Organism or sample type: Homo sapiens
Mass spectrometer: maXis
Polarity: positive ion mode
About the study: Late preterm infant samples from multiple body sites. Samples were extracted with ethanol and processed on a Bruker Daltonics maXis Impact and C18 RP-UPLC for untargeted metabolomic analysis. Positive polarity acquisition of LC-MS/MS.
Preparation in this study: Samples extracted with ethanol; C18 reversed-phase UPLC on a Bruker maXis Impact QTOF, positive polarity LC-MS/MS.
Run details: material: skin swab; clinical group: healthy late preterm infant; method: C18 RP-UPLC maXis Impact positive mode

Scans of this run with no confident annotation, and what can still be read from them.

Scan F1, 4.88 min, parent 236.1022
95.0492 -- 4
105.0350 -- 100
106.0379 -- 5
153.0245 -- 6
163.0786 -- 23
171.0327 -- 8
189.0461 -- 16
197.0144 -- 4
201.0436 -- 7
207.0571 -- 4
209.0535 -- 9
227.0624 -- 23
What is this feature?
Tentative formulas, best first: C11H14N3O3+, score 0.10.

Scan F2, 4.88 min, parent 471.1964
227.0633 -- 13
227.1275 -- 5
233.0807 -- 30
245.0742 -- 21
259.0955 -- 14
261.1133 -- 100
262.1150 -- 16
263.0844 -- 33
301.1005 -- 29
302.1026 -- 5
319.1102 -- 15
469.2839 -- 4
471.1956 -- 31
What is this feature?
Likely formula C24H32O8 ([M+Na]+, ion C24H32NaO8+). A better scan would help confirm this.

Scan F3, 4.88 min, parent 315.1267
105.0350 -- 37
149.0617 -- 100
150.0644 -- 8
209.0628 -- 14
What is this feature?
Likely formula C18H18O5 ([M+H]+, ion C18H19O5+). A better scan would help confirm this.
Peak formulas, by exact mass: 105.0350 C7H5O+; 149.0617 C9H9O2+

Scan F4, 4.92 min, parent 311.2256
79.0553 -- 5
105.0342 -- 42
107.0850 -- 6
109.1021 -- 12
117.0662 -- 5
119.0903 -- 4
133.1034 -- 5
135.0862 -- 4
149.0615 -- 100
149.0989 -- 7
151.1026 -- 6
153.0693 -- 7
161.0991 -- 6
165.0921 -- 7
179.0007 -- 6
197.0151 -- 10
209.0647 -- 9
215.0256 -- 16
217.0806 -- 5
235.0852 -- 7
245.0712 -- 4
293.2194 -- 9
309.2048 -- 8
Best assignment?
Ion formula C18H31O4+; adduct and structure open. A better scan would help confirm this.
Peak formulas, by exact mass: 79.0553 C6H7+; 105.0342 C7H5O+; 107.0850 C8H11+; 109.1021 C8H13+; 149.0615 C9H9O2+; 153.0693 C12H9+; 165.0921 C10H13O2+

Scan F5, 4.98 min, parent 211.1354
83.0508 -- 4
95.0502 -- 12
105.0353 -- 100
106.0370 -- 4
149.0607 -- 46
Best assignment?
Likely formula C12H18O3 ([M+H]+, ion C12H19O3+). A better scan would help confirm this.
Peak formulas, by exact mass: 83.0508 C5H7O+; 95.0502 C6H7O+; 105.0353 C7H5O+; 149.0607 C9H9O2+ loss of C3H10O

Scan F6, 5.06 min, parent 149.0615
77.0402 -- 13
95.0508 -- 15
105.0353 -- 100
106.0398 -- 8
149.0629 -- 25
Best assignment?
Ion formula C9H9O2+; adduct and structure open. A better scan would help confirm this.
Structure candidates, most likely first: 2-Hydroxyethyl benzoate, O=C(OCCO)c1ccccc1 as [M+H-H2O]+, p=0.22; Vinyl benzoate, C=COC(=O)c1ccccc1 as [M+H]+, p=0.15; not listed, p=0.63
Peak formulas, by exact mass: 77.0402 C6H5+ loss of C3H4O2; 95.0508 C6H7O+ loss of C3H2O; 105.0353 C7H5O+ loss of C2H4O

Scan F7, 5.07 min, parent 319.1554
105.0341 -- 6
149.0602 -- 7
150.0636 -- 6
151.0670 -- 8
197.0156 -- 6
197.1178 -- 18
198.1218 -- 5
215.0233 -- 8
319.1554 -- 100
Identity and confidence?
Likely formula C16H24O5 ([M+Na]+, ion C16H24NaO5+). A better scan would help confirm this.
Structure candidates for C16H24O5 [M+Na]+, most likely first: 2-[2-(2-propoxyethoxy)ethoxy]ethyl benzoate, CCCOCCOCCOCCOC(=O)c1ccccc1 (in silico), p=0.09; 2-[2-(2-propan-2-yloxyethoxy)ethoxy]ethyl benzoate, CC(C)OCCOCCOCCOC(=O)c1ccccc1, p=0.09; not listed, p=0.82
Peak formulas, by exact mass: 105.0341 C7H5O+; 149.0602 C9H9O2+; 197.1178 C11H17O3+; 319.1554 C16H24NaO5+ (precursor)

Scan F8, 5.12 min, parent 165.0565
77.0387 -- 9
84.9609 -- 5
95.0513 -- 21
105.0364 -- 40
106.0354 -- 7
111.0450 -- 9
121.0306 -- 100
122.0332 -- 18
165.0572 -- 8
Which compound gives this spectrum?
Tentative composition C9H9O3+. A better scan would help confirm this. Much of the strong signal is not assigned to this ion.

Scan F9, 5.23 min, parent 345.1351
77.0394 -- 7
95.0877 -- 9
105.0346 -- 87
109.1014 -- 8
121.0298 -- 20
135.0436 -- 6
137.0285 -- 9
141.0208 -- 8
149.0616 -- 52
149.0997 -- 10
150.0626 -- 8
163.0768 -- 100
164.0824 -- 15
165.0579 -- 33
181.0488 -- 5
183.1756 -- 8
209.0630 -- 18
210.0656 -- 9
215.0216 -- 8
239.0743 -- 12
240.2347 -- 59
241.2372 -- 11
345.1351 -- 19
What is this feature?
Likely formula C19H20O6 ([M+H]+, ion C19H21O6+).
Peak formulas, by exact mass: 77.0394 C6H5+; 105.0346 C7H5O+; 109.1014 C8H13+; 121.0298 C7H5O2+; 135.0436 C8H7O2+; 149.0616 C9H9O2+; 163.0768 C10H11O2+; 181.0488 C9H9O4+; 345.1351 C19H21O6+ (precursor)

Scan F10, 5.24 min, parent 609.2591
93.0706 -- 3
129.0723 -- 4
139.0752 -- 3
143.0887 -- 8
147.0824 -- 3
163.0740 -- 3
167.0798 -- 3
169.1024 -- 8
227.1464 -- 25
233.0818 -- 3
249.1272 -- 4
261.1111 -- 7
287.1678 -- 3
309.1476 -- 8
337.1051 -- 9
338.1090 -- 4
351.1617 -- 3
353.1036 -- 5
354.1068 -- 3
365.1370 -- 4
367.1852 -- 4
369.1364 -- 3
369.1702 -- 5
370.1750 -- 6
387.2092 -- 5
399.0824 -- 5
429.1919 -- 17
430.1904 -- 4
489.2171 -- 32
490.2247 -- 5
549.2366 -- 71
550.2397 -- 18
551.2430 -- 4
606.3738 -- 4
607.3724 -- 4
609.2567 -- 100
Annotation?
Likely formula C28H42O13 ([M+Na]+, ion C28H42NaO13+). A better scan would help confirm this.
Peak formulas, by exact mass: 93.0706 C7H9+; 139.0752 C8H11O2+; 147.0824 C10H11O+; 169.1024 C13H13+; 233.0818 C13H13O4+; 287.1678 C18H23O3+; 353.1036 C11H22NaO11+; 367.1852 C21H28NaO4+; 369.1702 C20H26NaO5+; 429.1919 C22H30NaO7+; 489.2171 C26H33O9+; 609.2567 C28H42NaO13+ (precursor)

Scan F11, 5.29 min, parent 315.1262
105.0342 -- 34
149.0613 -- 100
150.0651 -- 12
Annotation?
Likely Diethylene glycol dibenzoate, O=C(OCCOCCOC(=O)c1ccccc1)c1ccccc1 or a close isomer (C18H18O5, [M+H]+).
Structure candidates for C18H18O5 [M+H]+, most likely first: Diethylene glycol dibenzoate, O=C(OCCOCCOC(=O)c1ccccc1)c1ccccc1, p=0.48; not listed, p=0.52
Peak formulas, by exact mass: 105.0342 C7H5O+; 149.0613 C9H9O2+

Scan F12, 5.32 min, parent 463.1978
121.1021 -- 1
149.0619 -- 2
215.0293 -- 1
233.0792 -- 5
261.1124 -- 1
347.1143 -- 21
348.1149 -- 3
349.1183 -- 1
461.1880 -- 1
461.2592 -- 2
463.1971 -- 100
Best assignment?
Tentative composition C22H32NaO9+.
Peak formulas, by exact mass: 121.1021 C9H13+; 149.0619 C9H9O2+; 215.0293 C10H8NaO4+; 347.1143 C16H20NaO7+; 463.1971 C22H32NaO9+ (precursor)

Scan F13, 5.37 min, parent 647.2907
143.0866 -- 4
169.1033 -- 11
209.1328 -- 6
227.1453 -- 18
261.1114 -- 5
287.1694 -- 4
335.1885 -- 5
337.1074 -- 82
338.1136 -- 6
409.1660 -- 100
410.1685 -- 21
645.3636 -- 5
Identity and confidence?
Tentative composition C30H47O15+. This ion alone may not settle the call. Much of the strong signal is not assigned to this ion.

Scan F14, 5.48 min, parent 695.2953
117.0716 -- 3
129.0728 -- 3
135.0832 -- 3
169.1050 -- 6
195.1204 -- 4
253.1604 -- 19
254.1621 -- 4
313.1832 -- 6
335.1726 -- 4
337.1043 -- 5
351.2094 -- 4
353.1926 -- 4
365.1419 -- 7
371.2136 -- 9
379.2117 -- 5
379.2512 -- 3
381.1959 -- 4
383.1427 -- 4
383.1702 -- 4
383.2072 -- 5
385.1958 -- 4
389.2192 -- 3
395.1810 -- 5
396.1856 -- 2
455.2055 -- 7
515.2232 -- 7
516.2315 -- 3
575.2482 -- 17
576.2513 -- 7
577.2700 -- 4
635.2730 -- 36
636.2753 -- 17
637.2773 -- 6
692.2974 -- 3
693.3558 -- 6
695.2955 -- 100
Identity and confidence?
Likely formula C32H48O15 ([M+Na]+, ion C32H48NaO15+). A better scan would help confirm this.
Peak formulas, by exact mass: 117.0716 C9H9+; 253.1604 C18H21O+; 335.1726 C15H27O8+; 379.2512 C22H35O5+; 381.1959 C20H29O7+; 383.1427 C20H24NaO6+; 385.1958 C21H30NaO5+; 395.1810 C22H28NaO5+; 515.2232 C26H36NaO9+; 577.2700 C30H41O11+; 695.2955 C32H48NaO15+ (precursor)

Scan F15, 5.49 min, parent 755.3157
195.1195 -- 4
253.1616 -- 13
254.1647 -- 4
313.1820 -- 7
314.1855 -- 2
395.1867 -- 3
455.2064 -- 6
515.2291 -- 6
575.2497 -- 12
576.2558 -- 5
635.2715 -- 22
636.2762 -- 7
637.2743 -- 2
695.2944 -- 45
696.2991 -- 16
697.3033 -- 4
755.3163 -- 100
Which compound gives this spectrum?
Tentative composition C34H52NaO17+.
Peak formulas, by exact mass: 195.1195 C15H15+; 253.1616 C18H21O+; 313.1820 C20H25O3+; 575.2497 C28H40NaO11+; 755.3163 C34H52NaO17+ (precursor)

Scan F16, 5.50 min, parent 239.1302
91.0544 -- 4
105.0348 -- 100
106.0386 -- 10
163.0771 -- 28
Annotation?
Likely formula C13H18O4 ([M+H]+, ion C13H19O4+).
Structure candidates for C13H18O4 [M+H]+, most likely first: 1-(2-hydroxypropoxy)propan-2-yl benzoate, CC(O)COCC(C)OC(=O)c1ccccc1, p=0.08; 2-(2-hydroxypropoxy)propyl benzoate, CC(O)COC(C)COC(=O)c1ccccc1, p=0.06; 3-(3-hydroxypropoxy)propyl benzoate, O=C(OCCCOCCCO)c1ccccc1, p=0.06; 1-(1-hydroxypropan-2-yloxy)propan-2-yl benzoate, CC(CO)OCC(C)OC(=O)c1ccccc1, p=0.03; 2-(1-hydroxypropan-2-yloxy)propyl benzoate, CC(CO)OC(C)COC(=O)c1ccccc1, p=0.03; not listed, p=0.74
Peak formulas, by exact mass: 91.0544 C7H7+; 105.0348 C7H5O+; 163.0771 C10H11O2+ loss of C3H8O2
